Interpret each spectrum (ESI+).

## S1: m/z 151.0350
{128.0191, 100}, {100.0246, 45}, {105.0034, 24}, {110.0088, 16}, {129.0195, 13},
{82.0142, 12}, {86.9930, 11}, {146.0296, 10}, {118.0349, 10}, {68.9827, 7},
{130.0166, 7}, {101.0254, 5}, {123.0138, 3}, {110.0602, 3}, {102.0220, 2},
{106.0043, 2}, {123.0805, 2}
Reads as magnesium adduct ion (MgC5H7N2O2+). Confidence 0.79. Eluted at 2.3 min.

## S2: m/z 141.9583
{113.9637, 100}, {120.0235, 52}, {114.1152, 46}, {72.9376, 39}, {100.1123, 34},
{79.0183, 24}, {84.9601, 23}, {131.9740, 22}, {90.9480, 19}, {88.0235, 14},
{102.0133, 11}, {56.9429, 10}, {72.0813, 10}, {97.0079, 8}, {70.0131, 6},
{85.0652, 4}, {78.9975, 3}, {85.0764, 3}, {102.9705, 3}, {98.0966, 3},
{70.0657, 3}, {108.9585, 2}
Likely inorganic or metal-containing ion. Confidence 0.80. Eluted at 2.4 min.

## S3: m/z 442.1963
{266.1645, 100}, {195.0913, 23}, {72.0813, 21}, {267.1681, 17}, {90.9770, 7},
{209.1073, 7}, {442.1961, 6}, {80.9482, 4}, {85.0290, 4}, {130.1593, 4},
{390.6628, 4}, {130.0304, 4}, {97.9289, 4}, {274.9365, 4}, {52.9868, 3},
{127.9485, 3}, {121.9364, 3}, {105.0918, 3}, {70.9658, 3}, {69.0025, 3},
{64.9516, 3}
Candidate ion formulas, none certain: C23H28N3O6+ (score 0.39, explains 43%). Mass differences fit C6H8O6 to 266.1645. Eluted at 2.3 min.

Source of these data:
Organism: Homo sapiens
Mass spectrometer: Q Exactive
Material: blood plasma
Dataset: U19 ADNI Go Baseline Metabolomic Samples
Tags: plasma
